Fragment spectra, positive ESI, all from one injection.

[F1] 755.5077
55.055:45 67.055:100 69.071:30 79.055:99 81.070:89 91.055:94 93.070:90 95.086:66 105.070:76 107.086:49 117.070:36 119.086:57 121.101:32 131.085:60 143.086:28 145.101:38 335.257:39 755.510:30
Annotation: Fragments with one fitting formula: 145.101 C11H13+, 143.086 C11H11+, 131.085 C10H11+, 121.101 C9H13+, 119.086 C9H11+, 117.070 C9H9+, 107.086 C8H11+, 105.070 C8H9+, 95.086 C7H11+, 93.070 C7H9+, 91.055 C7H7+. Collision energy 27.5.

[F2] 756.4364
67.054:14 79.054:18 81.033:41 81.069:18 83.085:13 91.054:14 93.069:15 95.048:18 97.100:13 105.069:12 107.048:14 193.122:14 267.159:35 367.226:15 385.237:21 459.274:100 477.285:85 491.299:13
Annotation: Fragments with one fitting formula: 67.054 C5H7+. Collision energy 27.5.

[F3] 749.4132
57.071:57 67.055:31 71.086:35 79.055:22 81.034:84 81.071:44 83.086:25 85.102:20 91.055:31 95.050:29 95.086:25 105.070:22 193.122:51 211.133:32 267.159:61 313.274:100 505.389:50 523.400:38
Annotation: Fragments with one fitting formula: 105.070 C8H9+, 95.050 C6H7O+, 85.102 C6H13+. Collision energy 27.5.

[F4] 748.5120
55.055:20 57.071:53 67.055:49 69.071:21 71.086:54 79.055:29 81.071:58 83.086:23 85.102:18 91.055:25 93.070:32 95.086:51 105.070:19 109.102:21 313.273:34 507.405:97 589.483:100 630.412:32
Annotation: Tentatively the lipid PE 34:2;O2 (C39H74NO10P, [M+H]+). Estimated probability 0.86. Collision energy 27.5.
Annotated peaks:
- 55.055: C4H7+
- 57.071: C4H9+
- 67.055: C5H7+
- 69.071: C5H9+
- 71.086: C5H11+
- 79.055: C6H7+
- 81.071: C6H9+
- 83.086: C6H11+
- 85.102: C6H13+
- 91.055: C7H7+
- 93.070: C7H9+
- 95.086: C7H11+
- 105.070: C8H9+
- 109.102: C8H13+
- 313.273: C19H37O3+
- 507.405: C31H55O5+
- 589.483: C37H65O5+ loss of C2H10NO5P
- 630.412: C33H61NO8P+ loss of C6H14O2

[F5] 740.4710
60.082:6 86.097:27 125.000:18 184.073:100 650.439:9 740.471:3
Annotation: Formula candidates: C36H71NO12P+ 0.55; C41H67NNaO9+ 0.28. Assuming C36H71NO12P+: peaks explained: 650.439 C33H65NO9P+, 184.073 C5H15NO4P+, 125.000 C2H6O4P+, 86.097 C5H12N+, 60.082 C3H10N+. Collision energy 27.5.

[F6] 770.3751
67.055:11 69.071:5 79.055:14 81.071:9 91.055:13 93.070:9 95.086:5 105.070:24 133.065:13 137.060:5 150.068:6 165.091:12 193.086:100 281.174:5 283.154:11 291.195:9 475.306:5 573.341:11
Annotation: Fragments with one fitting formula: 165.091 C10H13O2+, 105.070 C8H9+, 95.086 C7H11+, 91.055 C7H7+. Collision energy 27.5.

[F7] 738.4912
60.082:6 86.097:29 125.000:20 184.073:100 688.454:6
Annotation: Formula candidates: C37H73NO11P+ 0.57; C42H69NNaO8+ 0.09. Assuming C37H73NO11P+: assigned ions: 688.454 C36H67NO9P+, 184.073 C5H15NO4P+, 125.000 C2H6O4P+, 86.097 C5H12N+, 60.082 C3H10N+. Collision energy 27.5.

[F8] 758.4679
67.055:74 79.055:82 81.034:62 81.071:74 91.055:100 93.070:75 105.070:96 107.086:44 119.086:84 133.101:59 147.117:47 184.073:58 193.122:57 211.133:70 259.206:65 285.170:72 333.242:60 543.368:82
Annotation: Fragments with one fitting formula: 147.117 C11H15+, 133.101 C10H13+, 119.086 C9H11+, 107.086 C8H11+, 105.070 C8H9+, 93.070 C7H9+, 91.055 C7H7+. Collision energy 27.5.

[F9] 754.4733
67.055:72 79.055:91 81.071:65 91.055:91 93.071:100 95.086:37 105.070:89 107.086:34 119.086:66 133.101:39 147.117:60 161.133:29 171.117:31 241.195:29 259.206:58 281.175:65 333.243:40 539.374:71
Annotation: Fragments with one fitting formula: 171.117 C13H15+, 161.133 C12H17+, 147.117 C11H15+, 133.101 C10H13+, 119.086 C9H11+, 107.086 C8H11+, 105.070 C8H9+, 95.086 C7H11+, 91.055 C7H7+. Collision energy 27.5.

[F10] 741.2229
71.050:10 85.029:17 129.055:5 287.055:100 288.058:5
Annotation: [M+H]+ of C33H40O19; a weak lead is CC1OC(Oc2c(-c3ccc(O)cc3)oc3cc(OC4OC(CO)C(O)C(O)C4OC4OC(C)C(O)C(O)C4O)cc(O)c3c2=O)C(O)C(O)C1O or something close to it. Estimated probability 0.53. Collision energy 27.5.
Annotated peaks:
- 71.050: C4H7O+
- 85.029: C4H5O2+
- 129.055: C6H9O3+
- 287.055: C15H11O6+
Structure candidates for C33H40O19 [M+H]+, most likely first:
- Kaempferol-3-Glucoside-2''-Rhamnoside-7-Rhamnoside, CC1OC(Oc2cc(O)c3c(=O)c(OC4OC(CO)C(O)C(O)C4OC4OC(C)C(O)C(O)C4O)c(-c4ccc(O)cc4)oc3c2)C(O)C(O)C1O: 0.16
- CC1OC(Oc2cc(O)c3c(=O)c(OC4OC(C)C(O)C(O)C4OC4OC(CO)C(O)C(O)C4O)c(-c4ccc(O)cc4)oc3c2)C(O)C(O)C1O: 0.10
- CC1OC(Oc2c(-c3ccc(O)cc3)oc3cc(OC4OC(CO)C(O)C(O)C4OC4OC(C)C(O)C(O)C4O)cc(O)c3c2=O)C(O)C(O)C1O: 0.09
- CC1OC(Oc2cc(O)c3c(=O)c(OC4OC(C)C(OC5OC(CO)C(O)C(O)C5O)C(O)C4O)c(-c4ccc(O)cc4)oc3c2)C(O)C(O)C1O: 0.08
- something else: 0.57

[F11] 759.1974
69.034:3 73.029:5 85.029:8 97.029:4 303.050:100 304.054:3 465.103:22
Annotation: [M+H]+ of C32H38O21; a weak lead is O=c1c(OC2OC(CO)C(O)C(O)C2OC2OCC(O)C(O)C2O)c(-c2ccc(O)c(O)c2)oc2cc(OC3OC(CO)C(O)C(O)C3O)cc(O)c12 or something close to it. Class: Flavonoids. Estimated probability 0.53. Collision energy 27.5.
Annotated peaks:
- 73.029: C3H5O2+
- 85.029: C4H5O2+
- 97.029: C5H5O2+
- 303.050: C15H11O7+
- 465.103: C21H21O12+
Structure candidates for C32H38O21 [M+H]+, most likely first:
- O=c1c(OC2OC(CO)C(O)C(O)C2OC2OCC(O)C(OC3OC(CO)C(O)C(O)C3O)C2O)c(-c2ccc(O)c(O)c2)oc2cc(O)cc(O)c12: 0.07
- O=c1c(OC2OC(CO)C(O)C(O)C2OC2OCC(O)C(O)C2O)c(-c2ccc(O)c(O)c2)oc2cc(OC3OC(CO)C(O)C(O)C3O)cc(O)c12: 0.04
- something else: 0.89

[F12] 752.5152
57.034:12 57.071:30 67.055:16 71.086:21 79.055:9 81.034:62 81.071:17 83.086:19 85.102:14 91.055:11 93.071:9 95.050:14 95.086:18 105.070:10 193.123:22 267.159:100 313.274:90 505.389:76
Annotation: Fragments with one fitting formula: 105.070 C8H9+, 95.086 C7H11+, 95.050 C6H7O+. Collision energy 27.5.

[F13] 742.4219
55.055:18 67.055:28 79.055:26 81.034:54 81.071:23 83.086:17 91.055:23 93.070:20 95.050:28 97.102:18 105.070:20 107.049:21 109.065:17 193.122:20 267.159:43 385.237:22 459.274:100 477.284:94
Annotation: Fragments with one fitting formula: 109.065 C7H9O+, 107.049 C7H7O+, 105.070 C8H9+, 97.102 C7H13+, 95.050 C6H7O+, 93.070 C7H9+, 91.055 C7H7+. Collision energy 27.5.

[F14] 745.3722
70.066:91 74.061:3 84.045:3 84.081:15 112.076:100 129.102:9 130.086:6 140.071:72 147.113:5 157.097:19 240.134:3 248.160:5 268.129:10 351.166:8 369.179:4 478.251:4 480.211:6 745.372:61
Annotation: Fragments with one fitting formula: 157.097 C7H13N2O2+, 140.071 C7H10NO2+, 130.086 C6H12NO2+, 129.102 C6H13N2O+, 112.076 C6H10NO+. Collision energy 27.5.

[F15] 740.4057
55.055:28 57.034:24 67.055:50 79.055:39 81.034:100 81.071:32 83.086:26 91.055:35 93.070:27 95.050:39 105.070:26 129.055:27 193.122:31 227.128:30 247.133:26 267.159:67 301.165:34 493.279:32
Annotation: Fragments with one fitting formula: 129.055 C6H9O3+, 105.070 C8H9+, 95.050 C6H7O+, 93.070 C7H9+, 91.055 C7H7+. Collision energy 27.5.

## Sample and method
Species named by the depositors: Liriodendron chinense
Mass spectrometer: Q Exactive
Dataset: Reference metabolome of Liriodendron chinense, several tissues, redundant spectra removed
